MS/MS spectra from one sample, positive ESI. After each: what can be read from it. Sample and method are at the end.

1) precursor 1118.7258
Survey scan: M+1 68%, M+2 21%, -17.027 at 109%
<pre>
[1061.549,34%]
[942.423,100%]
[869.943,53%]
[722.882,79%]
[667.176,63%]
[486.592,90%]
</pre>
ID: Tentative composition C60H96N9O11+. Another ion of the same compound would help confirm this. Some main peaks are unassigned, so the spectrum may be mixed. RT = 40.6 min Collision energy 35.

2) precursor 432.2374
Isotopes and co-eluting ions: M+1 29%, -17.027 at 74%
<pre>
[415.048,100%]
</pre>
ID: Tentative composition C24H34NO6+. This scan alone may not settle the call. Some main peaks are unassigned, so the spectrum may be mixed. RT = 40.6 min Collision energy 35.

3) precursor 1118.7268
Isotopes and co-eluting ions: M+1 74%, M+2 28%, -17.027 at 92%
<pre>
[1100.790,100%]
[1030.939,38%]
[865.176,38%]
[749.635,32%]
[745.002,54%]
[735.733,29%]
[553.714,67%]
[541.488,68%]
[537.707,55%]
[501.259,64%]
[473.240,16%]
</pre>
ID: Tentative composition C60H96N9O11+. Another ion of the same compound would help confirm this. Some main peaks are unassigned, so the spectrum may be mixed. RT = 40.7 min Collision energy 35.

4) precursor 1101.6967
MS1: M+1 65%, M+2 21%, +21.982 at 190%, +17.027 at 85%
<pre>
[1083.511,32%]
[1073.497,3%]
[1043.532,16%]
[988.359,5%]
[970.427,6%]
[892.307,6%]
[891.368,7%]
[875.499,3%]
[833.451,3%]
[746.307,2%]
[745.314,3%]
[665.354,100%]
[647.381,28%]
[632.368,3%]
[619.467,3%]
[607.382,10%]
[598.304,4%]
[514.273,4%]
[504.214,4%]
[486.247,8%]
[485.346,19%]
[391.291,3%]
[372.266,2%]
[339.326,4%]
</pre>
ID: Tentatively Aureobasidin A, CCC(C)C1NC(=O)C2CCCN2C(=O)C(Cc2ccccc2)N(C)C(=O)C(Cc2ccccc2)NC(=O)C(C(C)C)N(C)C(=O)C(C(C)CC)OC(=O)C(C(C)(C)O)N(C)C(=O)C(CC(C)C)NC(=O)C(C(C)C)N(C)C1=O or a related isomer (C60H92N8O11, [M+H]+). This scan alone may not settle the call. RT = 40.6 min Collision energy 35.
Candidates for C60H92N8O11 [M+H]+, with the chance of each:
- Aureobasidin A, CCC(C)C1NC(=O)C2CCCN2C(=O)C(Cc2ccccc2)N(C)C(=O)C(Cc2ccccc2)NC(=O)C(C(C)C)N(C)C(=O)C(C(C)CC)OC(=O)C(C(C)(C)O)N(C)C(=O)C(CC(C)C)NC(=O)C(C(C)C)N(C)C1=O 0.52
- CCC(C)C1OC(=O)C(C(C)(C)O)N(C)C(=O)C(CC(C)C)NC(=O)C(C(C)C)N(C)C(=O)C(CC(C)C)NC(=O)C2CCCN2C(=O)C(Cc2ccccc2)N(C)C(=O)C(Cc2ccccc2)NC(=O)C(C(C)C)N(C)C1=O 0.05
- none of these 0.43

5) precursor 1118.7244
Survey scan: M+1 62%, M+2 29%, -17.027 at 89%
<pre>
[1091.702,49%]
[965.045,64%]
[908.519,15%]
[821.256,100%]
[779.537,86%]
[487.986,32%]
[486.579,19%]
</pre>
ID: Tentative composition C60H96N9O11+. Another ion of the same compound would help confirm this. Some main peaks are unassigned, so the spectrum may be mixed. RT = 40.7 min Collision energy 35.

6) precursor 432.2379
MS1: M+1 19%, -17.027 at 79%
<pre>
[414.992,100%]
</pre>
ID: Tentative composition C24H34NO6+. This scan alone may not settle the call. Some main peaks are unassigned, so the spectrum may be mixed. RT = 40.6 min Collision energy 35.

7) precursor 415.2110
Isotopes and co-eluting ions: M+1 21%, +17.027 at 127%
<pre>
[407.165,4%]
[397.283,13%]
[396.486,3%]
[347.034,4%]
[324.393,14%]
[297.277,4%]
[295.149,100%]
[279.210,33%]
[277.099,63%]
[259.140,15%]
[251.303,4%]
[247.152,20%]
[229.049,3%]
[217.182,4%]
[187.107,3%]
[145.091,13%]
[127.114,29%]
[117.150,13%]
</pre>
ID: Tentative composition C24H31O6+. Another ion of the same compound would help confirm this. Some main peaks are unassigned, so the spectrum may be mixed. RT = 40.6 min Collision energy 35.

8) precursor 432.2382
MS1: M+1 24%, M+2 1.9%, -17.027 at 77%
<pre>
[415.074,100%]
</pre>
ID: Tentative composition C24H34NO6+. This scan alone may not settle the call. Some main peaks are unassigned, so the spectrum may be mixed. RT = 40.6 min Collision energy 35.

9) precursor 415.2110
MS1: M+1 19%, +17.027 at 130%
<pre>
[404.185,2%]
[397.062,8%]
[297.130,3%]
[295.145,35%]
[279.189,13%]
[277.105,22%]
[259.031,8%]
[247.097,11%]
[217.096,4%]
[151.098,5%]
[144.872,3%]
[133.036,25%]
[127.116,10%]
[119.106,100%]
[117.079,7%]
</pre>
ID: Tentative composition C24H31O6+. Another ion of the same compound would help confirm this. RT = 40.6 min Collision energy 35.
Assigned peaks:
- 277.105: C15H17O5+
- 247.097: C14H15O4+
- 119.106: C6H15O2+

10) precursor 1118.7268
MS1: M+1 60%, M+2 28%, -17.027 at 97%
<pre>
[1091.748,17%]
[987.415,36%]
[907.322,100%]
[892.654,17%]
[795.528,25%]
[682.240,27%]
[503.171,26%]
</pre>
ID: Tentative composition C60H96N9O11+. Another ion of the same compound would help confirm this. Some main peaks are unassigned, so the spectrum may be mixed. RT = 40.6 min Collision energy 35.

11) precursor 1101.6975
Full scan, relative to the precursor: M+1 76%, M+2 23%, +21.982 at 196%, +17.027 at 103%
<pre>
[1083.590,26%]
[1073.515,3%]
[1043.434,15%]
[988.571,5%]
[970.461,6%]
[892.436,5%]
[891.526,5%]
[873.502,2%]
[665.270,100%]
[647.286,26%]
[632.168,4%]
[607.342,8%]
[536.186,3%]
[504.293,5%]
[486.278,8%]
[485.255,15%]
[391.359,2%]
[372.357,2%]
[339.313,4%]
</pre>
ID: Tentatively Aureobasidin A, CCC(C)C1NC(=O)C2CCCN2C(=O)C(Cc2ccccc2)N(C)C(=O)C(Cc2ccccc2)NC(=O)C(C(C)C)N(C)C(=O)C(C(C)CC)OC(=O)C(C(C)(C)O)N(C)C(=O)C(CC(C)C)NC(=O)C(C(C)C)N(C)C1=O or a related isomer (C60H92N8O11, [M+H]+). This scan alone may not settle the call. RT = 40.6 min Collision energy 35.
Candidates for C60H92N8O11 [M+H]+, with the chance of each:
- Aureobasidin A, CCC(C)C1NC(=O)C2CCCN2C(=O)C(Cc2ccccc2)N(C)C(=O)C(Cc2ccccc2)NC(=O)C(C(C)C)N(C)C(=O)C(C(C)CC)OC(=O)C(C(C)(C)O)N(C)C(=O)C(CC(C)C)NC(=O)C(C(C)C)N(C)C1=O 0.52
- CCC(C)C1OC(=O)C(C(C)(C)O)N(C)C(=O)C(CC(C)C)NC(=O)C(C(C)C)N(C)C(=O)C(CC(C)C)NC(=O)C2CCCN2C(=O)C(Cc2ccccc2)N(C)C(=O)C(Cc2ccccc2)NC(=O)C(C(C)C)N(C)C1=O 0.05
- none of these 0.43
Assigned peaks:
- 988.571: C53H78N7O11+
- 339.313: C19H39N4O+

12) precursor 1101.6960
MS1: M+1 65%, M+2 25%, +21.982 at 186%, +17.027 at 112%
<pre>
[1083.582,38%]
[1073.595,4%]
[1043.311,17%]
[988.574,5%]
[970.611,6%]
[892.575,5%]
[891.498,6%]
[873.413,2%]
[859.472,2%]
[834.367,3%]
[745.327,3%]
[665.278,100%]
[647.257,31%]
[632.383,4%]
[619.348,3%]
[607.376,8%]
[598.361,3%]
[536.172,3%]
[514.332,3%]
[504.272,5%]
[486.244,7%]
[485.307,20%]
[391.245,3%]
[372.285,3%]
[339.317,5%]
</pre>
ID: Tentatively Aureobasidin A, CCC(C)C1NC(=O)C2CCCN2C(=O)C(Cc2ccccc2)N(C)C(=O)C(Cc2ccccc2)NC(=O)C(C(C)C)N(C)C(=O)C(C(C)CC)OC(=O)C(C(C)(C)O)N(C)C(=O)C(CC(C)C)NC(=O)C(C(C)C)N(C)C1=O or a related isomer (C60H92N8O11, [M+H]+). RT = 40.7 min Collision energy 35.
Candidates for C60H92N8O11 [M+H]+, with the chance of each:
- Aureobasidin A, CCC(C)C1NC(=O)C2CCCN2C(=O)C(Cc2ccccc2)N(C)C(=O)C(Cc2ccccc2)NC(=O)C(C(C)C)N(C)C(=O)C(C(C)CC)OC(=O)C(C(C)(C)O)N(C)C(=O)C(CC(C)C)NC(=O)C(C(C)C)N(C)C1=O 0.56
- none of these 0.44
Assigned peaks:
- 988.574: C53H78N7O11+
- 891.498: C46H67N8O10+
- 665.278: C34H41N4O10+

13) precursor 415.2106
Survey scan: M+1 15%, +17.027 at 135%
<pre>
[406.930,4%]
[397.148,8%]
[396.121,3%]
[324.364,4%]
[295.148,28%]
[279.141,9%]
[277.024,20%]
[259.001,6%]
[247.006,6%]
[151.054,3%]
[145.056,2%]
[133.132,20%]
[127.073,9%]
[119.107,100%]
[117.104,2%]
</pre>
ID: Tentative composition C24H31O6+. Another ion of the same compound would help confirm this. RT = 40.7 min Collision energy 35.
Assigned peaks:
- 295.148: C23H19+
- 119.107: C6H15O2+

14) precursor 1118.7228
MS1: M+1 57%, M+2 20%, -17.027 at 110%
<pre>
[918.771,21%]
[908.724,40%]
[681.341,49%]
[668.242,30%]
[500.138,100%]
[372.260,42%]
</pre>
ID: Tentatively Aureobasidin A, CCC(C)C1NC(=O)C2CCCN2C(=O)C(Cc2ccccc2)N(C)C(=O)C(Cc2ccccc2)NC(=O)C(C(C)C)N(C)C(=O)C(C(C)CC)OC(=O)C(C(C)(C)O)N(C)C(=O)C(CC(C)C)NC(=O)C(C(C)C)N(C)C1=O or a related isomer (C60H92N8O11, [M+NH4]+). Another ion of the same compound would help confirm this. RT = 40.7 min Collision energy 35.
Assigned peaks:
- 668.242: C29H34N9O10+

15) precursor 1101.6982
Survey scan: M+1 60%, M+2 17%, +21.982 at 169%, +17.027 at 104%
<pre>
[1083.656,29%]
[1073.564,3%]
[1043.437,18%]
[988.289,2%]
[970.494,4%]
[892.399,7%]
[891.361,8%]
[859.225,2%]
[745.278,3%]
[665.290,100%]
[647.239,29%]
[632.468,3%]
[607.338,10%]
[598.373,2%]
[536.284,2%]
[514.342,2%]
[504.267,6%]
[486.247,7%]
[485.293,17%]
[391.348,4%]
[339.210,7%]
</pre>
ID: Tentatively Aureobasidin A, CCC(C)C1NC(=O)C2CCCN2C(=O)C(Cc2ccccc2)N(C)C(=O)C(Cc2ccccc2)NC(=O)C(C(C)C)N(C)C(=O)C(C(C)CC)OC(=O)C(C(C)(C)O)N(C)C(=O)C(CC(C)C)NC(=O)C(C(C)C)N(C)C1=O or a related isomer (C60H92N8O11, [M+H]+). This scan alone may not settle the call. RT = 40.7 min Collision energy 35.
Candidates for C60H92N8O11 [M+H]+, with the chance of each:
- Aureobasidin A, CCC(C)C1NC(=O)C2CCCN2C(=O)C(Cc2ccccc2)N(C)C(=O)C(Cc2ccccc2)NC(=O)C(C(C)C)N(C)C(=O)C(C(C)CC)OC(=O)C(C(C)(C)O)N(C)C(=O)C(CC(C)C)NC(=O)C(C(C)C)N(C)C1=O 0.52
- CCC(C)C1OC(=O)C(C(C)(C)O)N(C)C(=O)C(CC(C)C)NC(=O)C(C(C)C)N(C)C(=O)C(CC(C)C)NC(=O)C2CCCN2C(=O)C(Cc2ccccc2)N(C)C(=O)C(Cc2ccccc2)NC(=O)C(C(C)C)N(C)C1=O 0.05
- none of these 0.43
Assigned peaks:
- 391.348: C17H43N8O2+

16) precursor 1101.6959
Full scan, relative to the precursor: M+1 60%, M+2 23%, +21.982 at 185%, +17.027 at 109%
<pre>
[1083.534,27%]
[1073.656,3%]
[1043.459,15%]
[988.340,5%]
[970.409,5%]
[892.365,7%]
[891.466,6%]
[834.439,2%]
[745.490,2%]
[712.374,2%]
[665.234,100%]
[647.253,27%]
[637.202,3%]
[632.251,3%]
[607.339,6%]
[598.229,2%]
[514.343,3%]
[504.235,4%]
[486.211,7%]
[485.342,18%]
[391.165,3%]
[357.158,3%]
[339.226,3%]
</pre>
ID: Tentatively Aureobasidin A, CCC(C)C1NC(=O)C2CCCN2C(=O)C(Cc2ccccc2)N(C)C(=O)C(Cc2ccccc2)NC(=O)C(C(C)C)N(C)C(=O)C(C(C)CC)OC(=O)C(C(C)(C)O)N(C)C(=O)C(CC(C)C)NC(=O)C(C(C)C)N(C)C1=O or a related isomer (C60H92N8O11, [M+H]+). This scan alone may not settle the call. RT = 40.7 min Collision energy 35.
Candidates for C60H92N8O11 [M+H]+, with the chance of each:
- Aureobasidin A, CCC(C)C1NC(=O)C2CCCN2C(=O)C(Cc2ccccc2)N(C)C(=O)C(Cc2ccccc2)NC(=O)C(C(C)C)N(C)C(=O)C(C(C)CC)OC(=O)C(C(C)(C)O)N(C)C(=O)C(CC(C)C)NC(=O)C(C(C)C)N(C)C1=O 0.52
- CCC(C)C1OC(=O)C(C(C)(C)O)N(C)C(=O)C(CC(C)C)NC(=O)C(C(C)C)N(C)C(=O)C(CC(C)C)NC(=O)C2CCCN2C(=O)C(Cc2ccccc2)N(C)C(=O)C(Cc2ccccc2)NC(=O)C(C(C)C)N(C)C1=O 0.05
- none of these 0.43
Assigned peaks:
- 891.466: C45H63N8O11+
- 665.234: C30H33N8O10+

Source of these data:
Species named by the depositors: Brassica oleracea var. capitata
Acquired on: LTQ-FT (Thermo Fisher Scientific)
Sample: organism: Brassica oleracea var. capitata; tissue: leaf; cultivar: T-767
Title: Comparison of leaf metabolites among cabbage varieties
